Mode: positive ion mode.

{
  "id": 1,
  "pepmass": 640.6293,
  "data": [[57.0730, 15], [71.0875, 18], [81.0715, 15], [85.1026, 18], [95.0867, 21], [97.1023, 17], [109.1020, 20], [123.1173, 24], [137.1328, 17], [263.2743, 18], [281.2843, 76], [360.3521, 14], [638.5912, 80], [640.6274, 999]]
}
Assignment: Small ions: 137.1328 C10H17+, 123.1173 C9H15+, 109.1020 C8H13+, 97.1023 C7H13+, 95.0867 C7H11+. tR 550 s.

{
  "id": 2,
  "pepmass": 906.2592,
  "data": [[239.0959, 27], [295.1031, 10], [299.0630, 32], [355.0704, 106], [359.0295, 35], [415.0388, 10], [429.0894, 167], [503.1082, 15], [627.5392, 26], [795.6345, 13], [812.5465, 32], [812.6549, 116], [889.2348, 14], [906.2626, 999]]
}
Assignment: Likely siloxane background ion. A better scan would help confirm this. Confidence 0.93. tR 559 s.

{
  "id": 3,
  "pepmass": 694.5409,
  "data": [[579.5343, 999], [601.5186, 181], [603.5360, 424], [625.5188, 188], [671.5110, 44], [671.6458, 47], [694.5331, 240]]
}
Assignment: Ion formula probably C37H77NO8P+. A better scan would help confirm this. tR 569 s.

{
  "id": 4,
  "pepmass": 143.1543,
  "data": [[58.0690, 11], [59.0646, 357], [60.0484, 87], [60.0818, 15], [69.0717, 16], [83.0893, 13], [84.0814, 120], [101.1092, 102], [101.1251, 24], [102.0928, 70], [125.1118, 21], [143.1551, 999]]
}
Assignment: Ion formula probably C8H19N2+. Another ion of the same compound would help confirm this. tR 580 s.

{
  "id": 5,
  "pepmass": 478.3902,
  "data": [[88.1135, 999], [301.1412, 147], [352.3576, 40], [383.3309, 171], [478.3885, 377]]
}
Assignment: Ion formula probably C29H52NO4+. A better scan would help confirm this. tR 582 s.

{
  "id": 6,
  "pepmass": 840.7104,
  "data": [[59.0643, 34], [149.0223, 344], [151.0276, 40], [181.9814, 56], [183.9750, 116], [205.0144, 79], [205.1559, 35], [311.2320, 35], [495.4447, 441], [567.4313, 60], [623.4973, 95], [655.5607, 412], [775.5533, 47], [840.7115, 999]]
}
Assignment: Ion formula probably C53H94NO6+. A better scan would help confirm this. tR 584 s.

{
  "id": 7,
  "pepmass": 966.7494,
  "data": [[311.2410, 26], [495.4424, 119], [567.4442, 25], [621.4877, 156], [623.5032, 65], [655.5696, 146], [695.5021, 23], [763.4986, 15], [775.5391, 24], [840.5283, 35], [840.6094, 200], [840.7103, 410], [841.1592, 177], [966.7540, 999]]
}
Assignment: Ion formula probably C63H100NO6+. Confidence 0.77. tR 584 s.
Peak assignments: m/z 966.7540 precursor | m/z 840.7103 C53H94NO6+ | m/z 695.5021 C47H67O4+ | m/z 655.5696 C43H75O4+ | m/z 623.5032 C41H67O4+ | m/z 621.4877 C41H65O4+ | m/z 567.4442 C37H59O4+ | m/z 495.4424 C31H59O4+

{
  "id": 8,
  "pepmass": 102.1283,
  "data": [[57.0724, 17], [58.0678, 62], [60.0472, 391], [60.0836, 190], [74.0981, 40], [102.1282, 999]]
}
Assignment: Ion formula probably C6H16N+. tR 589 s.

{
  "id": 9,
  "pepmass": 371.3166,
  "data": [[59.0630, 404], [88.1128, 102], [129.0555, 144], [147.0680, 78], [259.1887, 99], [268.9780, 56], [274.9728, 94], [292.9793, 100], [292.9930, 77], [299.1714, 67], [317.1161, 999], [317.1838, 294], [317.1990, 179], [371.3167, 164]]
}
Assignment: Ion formula probably C22H43O4+. This spectrum alone may not be enough to confirm it. Much of the strong signal is not assigned to this ion. tR 593 s.

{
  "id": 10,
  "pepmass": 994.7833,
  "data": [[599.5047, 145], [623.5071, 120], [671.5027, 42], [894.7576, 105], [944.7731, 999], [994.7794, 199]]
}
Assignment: Ion formula probably C65H104NO6+. Confidence 0.65. tR 603 s.
Peak assignments: m/z 994.7794 precursor | m/z 944.7731 C61H102NO6+ | m/z 894.7576 C57H100NO6+ | m/z 671.5027 C45H67O4+ | m/z 599.5047 C39H67O4+

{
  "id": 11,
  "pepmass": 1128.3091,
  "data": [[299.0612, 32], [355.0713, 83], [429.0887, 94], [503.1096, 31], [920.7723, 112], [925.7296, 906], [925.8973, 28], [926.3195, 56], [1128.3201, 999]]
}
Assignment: Likely siloxane background ion. A better scan would help confirm this. Confidence 0.93. tR 607 s.

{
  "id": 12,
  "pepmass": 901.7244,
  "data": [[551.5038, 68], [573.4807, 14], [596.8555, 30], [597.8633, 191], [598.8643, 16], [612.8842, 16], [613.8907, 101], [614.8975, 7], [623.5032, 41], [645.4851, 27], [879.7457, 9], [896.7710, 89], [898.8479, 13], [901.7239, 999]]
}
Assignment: The ion is C57H98NaO6+. Another ion of the same compound would help confirm this. tR 615 s.

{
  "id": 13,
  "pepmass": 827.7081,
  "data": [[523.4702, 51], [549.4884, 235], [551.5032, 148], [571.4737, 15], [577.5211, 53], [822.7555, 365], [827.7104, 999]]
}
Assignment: Ion formula probably C51H96NaO6+. Confidence 0.58. tR 619 s.
Peak assignments: m/z 827.7104 precursor | m/z 571.4737 C35H64NaO4+

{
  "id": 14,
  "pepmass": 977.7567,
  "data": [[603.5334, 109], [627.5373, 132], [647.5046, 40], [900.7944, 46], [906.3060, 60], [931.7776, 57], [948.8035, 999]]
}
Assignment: The ion is C63H102NaO6+. Another ion of the same compound would help confirm this. Much of the strong signal is not assigned to this ion. tR 621 s.

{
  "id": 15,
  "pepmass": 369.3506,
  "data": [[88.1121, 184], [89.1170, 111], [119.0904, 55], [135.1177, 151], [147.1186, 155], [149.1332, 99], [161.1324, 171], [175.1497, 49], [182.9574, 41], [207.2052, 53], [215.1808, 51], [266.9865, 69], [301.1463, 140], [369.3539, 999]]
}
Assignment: Small ions: 161.1324 C12H17+, 149.1332 C11H17+, 135.1177 C10H15+, 88.1121 C5H14N+. tR 636 s.

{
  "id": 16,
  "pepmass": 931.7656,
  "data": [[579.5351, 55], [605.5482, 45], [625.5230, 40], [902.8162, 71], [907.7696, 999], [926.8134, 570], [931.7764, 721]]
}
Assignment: Ion formula probably C59H104NaO6+. Another ion of the same compound would help confirm this. tR 638 s.

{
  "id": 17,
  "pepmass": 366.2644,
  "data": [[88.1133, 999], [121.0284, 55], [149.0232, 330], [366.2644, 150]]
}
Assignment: Ion formula probably C21H36NO4+. Likely class: Benzene and substituted derivatives. Confidence 0.68. tR 644 s.
Peak assignments: m/z 366.2644 precursor | m/z 149.0232 C8H5O3+ | m/z 121.0284 C7H5O2+

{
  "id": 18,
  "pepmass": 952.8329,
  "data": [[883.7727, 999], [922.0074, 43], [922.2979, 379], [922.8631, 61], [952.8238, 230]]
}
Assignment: Ion formula probably C61H110NO6+. tR 646 s.
Peak assignments: m/z 952.8238 precursor | m/z 883.7727 C57H103O6+

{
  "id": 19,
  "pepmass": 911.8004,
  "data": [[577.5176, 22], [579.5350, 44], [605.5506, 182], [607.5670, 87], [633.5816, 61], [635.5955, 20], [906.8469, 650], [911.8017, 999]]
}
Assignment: The ion is C57H108NaO6+. Another ion of the same compound would help confirm this. tR 662 s.

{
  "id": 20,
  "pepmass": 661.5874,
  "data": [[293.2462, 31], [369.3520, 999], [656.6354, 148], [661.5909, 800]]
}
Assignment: A weak lead: CE 17:0, C44H78O2, [M+Na]+. Another ion of the same compound would help confirm this. Confidence 0.68. tR 664 s.

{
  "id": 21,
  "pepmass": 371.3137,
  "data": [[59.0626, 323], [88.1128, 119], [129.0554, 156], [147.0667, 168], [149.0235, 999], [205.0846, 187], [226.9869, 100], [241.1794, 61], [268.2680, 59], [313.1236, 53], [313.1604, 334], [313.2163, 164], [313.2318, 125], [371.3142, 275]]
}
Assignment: Ion formula probably C22H43O4+. This spectrum alone may not be enough to confirm it. tR 676 s.

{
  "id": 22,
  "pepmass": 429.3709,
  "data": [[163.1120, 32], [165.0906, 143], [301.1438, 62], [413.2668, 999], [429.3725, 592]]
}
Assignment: Ion formula probably C29H49O2+. A better scan would help confirm this. Much of the strong signal is not assigned to this ion. tR 677 s.

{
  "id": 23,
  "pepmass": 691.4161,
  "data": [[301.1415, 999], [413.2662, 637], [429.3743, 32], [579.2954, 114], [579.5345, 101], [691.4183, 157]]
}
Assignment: Ion formula probably C40H60NaO8+. Confidence 0.68. tR 678 s.
Peak assignments: m/z 691.4183 precursor | m/z 579.2954 C32H44NaO8+ | m/z 413.2662 C24H38NaO4+ | m/z 301.1415 C16H22NaO4+

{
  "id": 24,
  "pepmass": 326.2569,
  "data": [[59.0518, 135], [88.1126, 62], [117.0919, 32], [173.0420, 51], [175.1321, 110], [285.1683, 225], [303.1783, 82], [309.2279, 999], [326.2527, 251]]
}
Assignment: Small ions: 88.1126 C5H14N+. tR 730 s.

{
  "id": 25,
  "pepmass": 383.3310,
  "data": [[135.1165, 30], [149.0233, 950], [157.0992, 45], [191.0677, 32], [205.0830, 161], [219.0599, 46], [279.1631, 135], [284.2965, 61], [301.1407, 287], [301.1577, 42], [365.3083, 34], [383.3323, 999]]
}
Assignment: Ion formula probably C27H43O+. This spectrum alone may not be enough to confirm it. Much of the strong signal is not assigned to this ion. tR 754 s.

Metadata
Species: Mus musculus
Material: retinal tissue
Genotype: ABCA1/ABCG1 double knockout, macrophage specific (LysM Cre)
Sex: female
Time: 1 year old
Method: QTOF positive mode
Dataset: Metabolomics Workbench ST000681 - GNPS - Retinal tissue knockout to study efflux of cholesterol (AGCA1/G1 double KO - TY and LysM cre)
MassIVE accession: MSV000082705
